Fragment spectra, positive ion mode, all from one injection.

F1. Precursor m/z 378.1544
351.1267:108 350.1234:999[C17H20NO7+ (C2H4 lost)] 333.1157:79 332.1123:701[C17H18NO6+ (C2H6O lost)] 300.0864:11 290.1023:65[C15H16NO5+ (C4H8O2 lost)] 273.0984:34 272.0914:68[C15H14NO4+ (C4H10O3 lost)] 255.0887:17 244.0962:13 228.1017:12 201.1146:34 194.1175:85[C11H16NO2+ (C8H8O5 lost)] 170.0809:31 162.0912:21
Annotation: Tentative composition C19H24NO7+. Retention time: 3.4 min.

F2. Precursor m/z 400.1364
400.1367:999[C21H22NO7+ precursor] 354.0939:96 350.1229:30[C17H20NO7+ (C4H2 lost)] 251.0913:32[C13H15O5+ (C8H7NO2 lost)] 237.0750:56[C12H13O5+ (C9H9NO2 lost)] 207.0265:219 194.1170:150[C11H16NO2+] 192.0628:78 170.0813:26[C8H12NO3+] 164.1072:123[C10H14NO+] 162.0912:34[C10H12NO+] 154.0865:21[C8H12NO2+] 147.0664:22 142.0863:60[C7H12NO2+] 138.0912:35[C8H12NO+] 111.0437:22[C6H7O2+] 101.0592:52[C5H9O2+] 71.0857:29[C5H11+]
Annotation: Tentative composition C21H22NO7+. This scan alone may not settle the call. Retention time: 3.4 min.

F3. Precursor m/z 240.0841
240.0857:92[C9H15NNaO5+ precursor] 217.9598:61 216.9528:64 199.9970:68 172.0969:819[C8H14NO3+ (CHNaO2 lost)] 158.0811:129[C7H12NO3+ (C2H3NaO2 lost)] 152.1084:77 131.0744:57 101.0597:999[C5H9O2+ (C4H6NNaO3 lost)] 98.0598:64[C5H8NO+ (C4H7NaO4 lost)] 91.0827:48 89.0600:61[C4H9O2+ (C5H6NNaO3 lost)] 87.0440:611[C4H7O2+ (C5H8NNaO3 lost)] 84.9598:78 59.0495:103[C3H7O+ (C6H8NNaO4 lost)]
Annotation: Tentative composition C9H15NNaO5+. This ion alone may not settle the call. Retention time: 3.4 min.

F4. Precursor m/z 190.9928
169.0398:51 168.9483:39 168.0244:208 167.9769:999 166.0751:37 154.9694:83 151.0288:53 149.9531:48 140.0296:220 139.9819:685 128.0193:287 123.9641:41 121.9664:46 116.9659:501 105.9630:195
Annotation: Reads as inorganic or metal-containing ion. Retention time: 3.4 min.

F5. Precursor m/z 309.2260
292.1682:113 282.0748:76 264.1260:15 263.1099:82 262.1068:213 238.0870:56 231.1175:120 229.1010:28 219.1152:23 217.1019:34 216.0936:62 175.1332:30 117.0907:183[C6H13O2+ (C9H20O4 lost)] 102.0633:17 101.0597:157[C5H9O2+] 59.0495:999[C3H7O+] 58.0656:140 57.0340:64[C3H5O+]
Annotation: Tentatively PPG (5), CC(O)COC(C)COC(C)COC(C)COC(C)CO (C15H32O6, [M+H]+). Likely class: Organooxygen compounds. Retention time: 3.4 min.
Candidates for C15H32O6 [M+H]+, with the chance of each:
  PPG (5), CC(O)COC(C)COC(C)COC(C)COC(C)CO (56%)
  CC(O)COC(C)COCC(C)OCC(C)OCC(C)O (10%)
  CC(O)COCC(C)OC(C)COCC(C)OC(C)CO (4%)
  other (30%)

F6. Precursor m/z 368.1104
368.1101:999[C18H19NNaO6+ precursor] 350.0992:111[C18H17NNaO5+ (H2O lost)] 309.8478:18 208.0954:23 147.8586:15 90.9763:22 90.1264:17 72.9796:15
Annotation: Ion C18H19NNaO6+, likely [M+Na]+ of C18H19NO6; structure open. This ion alone may not settle the call. Retention time: 3.4 min.

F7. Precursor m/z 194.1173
194.1174:999[C11H16NO2+ precursor] 170.9727:6 149.0603:7 136.0471:32 135.0440:530[C8H7O2+ (C3H9N lost)] 107.0486:19 89.0597:12 58.0655:179[C3H8N+ (C8H8O2 lost)]
Annotation: Tentatively (4-carboxyphenyl)methyl-trimethylazanium, C[N+](C)(C)Cc1ccc(C(=O)O)cc1 (C11H16NO2, [M]+). Retention time: 3.4 min.
Candidates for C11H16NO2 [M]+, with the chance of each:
  (4-carboxyphenyl)methyl-trimethylazanium, C[N+](C)(C)Cc1ccc(C(=O)O)cc1 (58%)
  (3-carboxyphenyl)methyl-trimethylazanium, C[N+](C)(C)Cc1cccc(C(=O)O)c1 (6%)
  other (36%)

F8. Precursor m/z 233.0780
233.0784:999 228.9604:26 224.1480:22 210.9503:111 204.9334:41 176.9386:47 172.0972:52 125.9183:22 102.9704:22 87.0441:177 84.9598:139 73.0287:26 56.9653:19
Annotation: Tentative composition C11H14NaO4+. This scan alone may not settle the call. Retention time: 3.4 min.

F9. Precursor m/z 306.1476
306.1482:562[C20H20NO2+ precursor] 245.0956:32 217.1013:116[C17H13+ (C3H7NO2 lost)] 215.0860:29 202.0768:18 195.0805:42[C14H11O+ (C6H9NO lost)] 107.9667:29 90.9769:24 84.0807:31 59.0690:19 59.0496:19 58.0655:999[C3H8N+]
Annotation: Tentative composition C20H20NO2+. Retention time: 3.5 min.

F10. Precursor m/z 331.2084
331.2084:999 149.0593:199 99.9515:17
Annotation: The ion is C15H32NaO6+. This ion alone may not settle the call. Retention time: 3.5 min.

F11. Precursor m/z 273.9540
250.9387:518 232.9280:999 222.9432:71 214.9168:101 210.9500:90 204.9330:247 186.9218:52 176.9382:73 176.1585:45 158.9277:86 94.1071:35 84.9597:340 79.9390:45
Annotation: Reads as inorganic or metal-containing ion. Retention time: 3.5 min.

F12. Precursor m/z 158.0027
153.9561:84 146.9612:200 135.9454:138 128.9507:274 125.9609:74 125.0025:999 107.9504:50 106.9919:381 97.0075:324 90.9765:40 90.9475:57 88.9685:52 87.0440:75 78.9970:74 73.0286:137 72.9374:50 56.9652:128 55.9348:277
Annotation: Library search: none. No confident formula. Retention time: 3.5 min.

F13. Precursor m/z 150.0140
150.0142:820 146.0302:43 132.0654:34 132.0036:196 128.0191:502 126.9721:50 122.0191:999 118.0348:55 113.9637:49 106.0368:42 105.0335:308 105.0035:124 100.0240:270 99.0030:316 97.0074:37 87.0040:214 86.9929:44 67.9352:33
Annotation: Likely magnesium adduct ion: MgC4H7O3Na+. Retention time: 3.5 min.

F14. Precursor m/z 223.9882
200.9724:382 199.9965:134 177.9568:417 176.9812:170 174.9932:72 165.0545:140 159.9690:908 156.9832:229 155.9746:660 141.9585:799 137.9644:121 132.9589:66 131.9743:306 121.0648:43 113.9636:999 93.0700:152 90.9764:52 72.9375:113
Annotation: Reads as inorganic or metal-containing ion. Retention time: 3.5 min.

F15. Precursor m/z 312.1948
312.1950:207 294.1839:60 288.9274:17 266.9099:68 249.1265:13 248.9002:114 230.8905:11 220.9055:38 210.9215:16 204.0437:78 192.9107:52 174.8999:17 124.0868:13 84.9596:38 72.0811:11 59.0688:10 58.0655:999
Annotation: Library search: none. Ranked ion formulas (unconfirmed): C20H26NO2+ (score 0.89, explains 40%). The first would be C20H25NO2 as [M+H]+. Assuming C20H26NO2+: main product ions: 294.1839 C20H24NO+, 58.0655 C3H8N+. Retention time: 3.5 min.

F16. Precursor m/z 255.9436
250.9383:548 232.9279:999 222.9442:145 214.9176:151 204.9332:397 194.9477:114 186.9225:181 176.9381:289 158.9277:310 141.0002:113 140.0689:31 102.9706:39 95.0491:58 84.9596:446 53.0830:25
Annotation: Reads as inorganic or metal-containing ion. Retention time: 3.5 min.

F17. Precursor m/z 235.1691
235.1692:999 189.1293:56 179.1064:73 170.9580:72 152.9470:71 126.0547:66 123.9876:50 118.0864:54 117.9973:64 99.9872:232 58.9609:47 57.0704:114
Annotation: Tentative composition C15H23O2+. Retention time: 3.5 min.

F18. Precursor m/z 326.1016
326.1020:999[C18H16NO5+ precursor] 307.1488:29 299.0737:123 298.1028:36 298.0702:847[C16H12NO5+ (C2H4 lost)] 298.0366:32 280.0581:48 254.0810:258[C15H12NO3+ (C3H4O2 lost)] 226.0868:21 179.9290:24 174.9350:19 112.8736:20 59.0496:98[C3H7O+] 58.0656:48[C3H8N+]
Annotation: Ion C18H16NO5+, likely [M+H]+ of C18H15NO5; structure open. Retention time: 3.5 min.

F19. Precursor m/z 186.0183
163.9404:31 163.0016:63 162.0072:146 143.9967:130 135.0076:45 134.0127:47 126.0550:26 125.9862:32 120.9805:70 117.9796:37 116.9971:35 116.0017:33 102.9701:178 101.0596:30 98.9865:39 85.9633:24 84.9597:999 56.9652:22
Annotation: Likely calcium adduct ion: CaC4H8N3O3+. Retention time: 3.5 min.

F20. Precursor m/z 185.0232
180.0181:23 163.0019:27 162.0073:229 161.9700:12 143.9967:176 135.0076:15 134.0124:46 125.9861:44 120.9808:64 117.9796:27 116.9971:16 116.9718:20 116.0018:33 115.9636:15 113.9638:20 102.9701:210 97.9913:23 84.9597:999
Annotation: Likely calcium adduct ion: CaC5H9N2O3+. Retention time: 3.6 min.

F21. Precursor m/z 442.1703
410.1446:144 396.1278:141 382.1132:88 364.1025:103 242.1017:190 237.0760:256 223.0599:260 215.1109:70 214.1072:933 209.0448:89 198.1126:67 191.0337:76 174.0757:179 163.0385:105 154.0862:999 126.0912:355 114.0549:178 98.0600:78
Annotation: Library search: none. Ranked ion formulas (unconfirmed): C20H28NO10+ (score 0.85, explains 97%). Assuming C20H28NO10+: main product ions: 410.1446 C19H24NO9+, 396.1278 C18H22NO9+, 382.1132 C17H20NO9+, 364.1025 C17H18NO8+, 242.1017 C11H16NO5+, 237.0760 C12H13O5+, 223.0599 C11H11O5+, 214.1072 C10H16NO4+, 209.0448 C10H9O5+, 198.1126 C10H16NO3+, 191.0337 C10H7O4+, 174.0757 C7H12NO4+, 163.0385 C9H7O3+, 154.0862 C8H12NO2+, 126.0912 C7H12NO+, 114.0549 C5H8NO2+, 98.0600 C5H8NO+. Mass differences fit CH4O to 410.1446, C2H6O to 396.1278. Retention time: 3.6 min.

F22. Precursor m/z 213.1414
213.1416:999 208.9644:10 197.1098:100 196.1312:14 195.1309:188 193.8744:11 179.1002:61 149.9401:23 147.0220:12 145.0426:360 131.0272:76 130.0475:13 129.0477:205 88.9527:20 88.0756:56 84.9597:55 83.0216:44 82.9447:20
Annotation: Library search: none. No confident formula. Mass differences fit H2O to 195.1309. Retention time: 3.6 min.

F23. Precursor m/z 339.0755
339.0757:999[C13H15N4O5S+ precursor] 307.1507:75 306.1483:160 273.0978:127[C13H13N4O3+ (H2O2S lost)] 218.0232:21[C6H8N3O4S+ (C7H7NO lost)] 201.0531:19 184.0062:151[C7H6NO3S+ (C6H9N3O2 lost)] 170.0564:14[C6H8N3O3+ (C7H7NO2S lost)] 162.0658:12[C8H8N3O+ (C5H7NO4S lost)] 156.0768:302[C6H10N3O2+ (C7H5NO3S lost)] 155.0690:251[C6H9N3O2+•] 154.0611:146[C6H8N3O2+ (C7H7NO3S lost)] 148.0501:91[C7H6N3O+ (C6H9NO4S lost)] 136.0391:61[C7H6NO2+] 126.0660:21[C5H8N3O+] 120.0442:64[C7H6NO+] 93.0335:16[C6H5O+] 58.0656:122[C3H8N+]
Annotation: Tentatively COc1cc(NS(=O)(=O)c2ccc(NC=O)cc2)nc(OC)n1 or a related isomer (C13H14N4O5S, [M+H]+). Likely class: Benzene and substituted derivatives. Retention time: 3.6 min.
Candidates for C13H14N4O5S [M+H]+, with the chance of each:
  COc1cc(NS(=O)(=O)c2ccc(NC=O)cc2)nc(OC)n1 (41%)
  COc1cc(OC)nc(NS(=O)(=O)c2ccc(NC=O)cc2)n1 (in silico) (8%)
  other (51%)

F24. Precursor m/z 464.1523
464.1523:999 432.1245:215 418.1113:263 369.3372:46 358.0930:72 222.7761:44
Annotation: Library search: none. Ranked ion formulas (unconfirmed): C20H27NNaO10+ (score 0.15, explains 75%). Mass differences fit CH4O to 432.1245, C2H6O to 418.1113. Retention time: 3.6 min.

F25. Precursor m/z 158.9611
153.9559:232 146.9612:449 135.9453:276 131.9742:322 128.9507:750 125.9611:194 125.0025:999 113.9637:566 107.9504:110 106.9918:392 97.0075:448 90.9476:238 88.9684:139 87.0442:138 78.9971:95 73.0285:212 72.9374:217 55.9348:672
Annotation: Reads as inorganic or metal-containing ion. Retention time: 3.6 min.

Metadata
MS platform: Q Exactive
Preparation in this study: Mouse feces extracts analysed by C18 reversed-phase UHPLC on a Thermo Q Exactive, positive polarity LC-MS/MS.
Run type: standard
Title: SEED - Fpr1
